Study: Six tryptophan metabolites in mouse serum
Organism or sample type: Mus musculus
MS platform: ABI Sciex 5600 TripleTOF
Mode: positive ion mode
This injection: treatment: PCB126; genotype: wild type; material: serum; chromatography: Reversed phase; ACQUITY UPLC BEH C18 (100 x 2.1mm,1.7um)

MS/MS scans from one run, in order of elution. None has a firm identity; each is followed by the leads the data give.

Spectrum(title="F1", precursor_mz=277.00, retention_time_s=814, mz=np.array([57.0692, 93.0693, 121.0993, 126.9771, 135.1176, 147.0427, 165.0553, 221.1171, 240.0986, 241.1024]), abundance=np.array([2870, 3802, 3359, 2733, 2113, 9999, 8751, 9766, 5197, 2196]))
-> Unassigned.

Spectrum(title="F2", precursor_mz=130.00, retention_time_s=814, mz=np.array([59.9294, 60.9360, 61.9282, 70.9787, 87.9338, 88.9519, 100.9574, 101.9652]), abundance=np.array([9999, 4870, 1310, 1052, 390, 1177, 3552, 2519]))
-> Reads as inorganic or metal-containing ion. Estimated probability 0.80.

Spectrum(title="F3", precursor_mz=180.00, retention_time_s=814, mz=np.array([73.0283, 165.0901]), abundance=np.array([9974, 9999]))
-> Reads as inorganic or metal-containing ion. A better scan would help confirm this. Estimated probability 0.78.

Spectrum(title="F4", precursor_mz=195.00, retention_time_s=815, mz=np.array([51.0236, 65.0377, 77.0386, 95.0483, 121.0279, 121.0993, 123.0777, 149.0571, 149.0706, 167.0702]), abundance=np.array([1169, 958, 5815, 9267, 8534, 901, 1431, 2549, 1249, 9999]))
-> No confident match or formula.

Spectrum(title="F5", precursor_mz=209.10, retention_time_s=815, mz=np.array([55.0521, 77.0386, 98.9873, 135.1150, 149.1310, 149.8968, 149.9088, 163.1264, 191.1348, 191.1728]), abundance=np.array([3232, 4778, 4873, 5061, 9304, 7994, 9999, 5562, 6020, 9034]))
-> Reads as inorganic or metal-containing ion. A better scan would help confirm this. Estimated probability 0.78.

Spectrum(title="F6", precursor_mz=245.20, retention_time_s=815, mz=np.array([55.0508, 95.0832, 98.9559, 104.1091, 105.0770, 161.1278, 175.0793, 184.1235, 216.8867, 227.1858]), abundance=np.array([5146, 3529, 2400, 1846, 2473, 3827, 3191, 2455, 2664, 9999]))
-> Reads as inorganic or metal-containing ion. A better scan would help confirm this. Estimated probability 0.78.

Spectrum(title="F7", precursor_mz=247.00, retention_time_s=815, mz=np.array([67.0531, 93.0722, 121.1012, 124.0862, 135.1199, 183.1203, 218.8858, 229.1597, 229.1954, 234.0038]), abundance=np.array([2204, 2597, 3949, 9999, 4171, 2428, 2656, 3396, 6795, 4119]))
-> Reads as inorganic or metal-containing ion. A better scan would help confirm this. Estimated probability 0.78.

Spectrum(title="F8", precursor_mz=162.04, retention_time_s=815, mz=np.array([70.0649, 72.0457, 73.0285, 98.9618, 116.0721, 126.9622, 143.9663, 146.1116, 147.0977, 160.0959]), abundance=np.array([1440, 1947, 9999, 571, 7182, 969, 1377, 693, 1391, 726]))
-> No annotation.
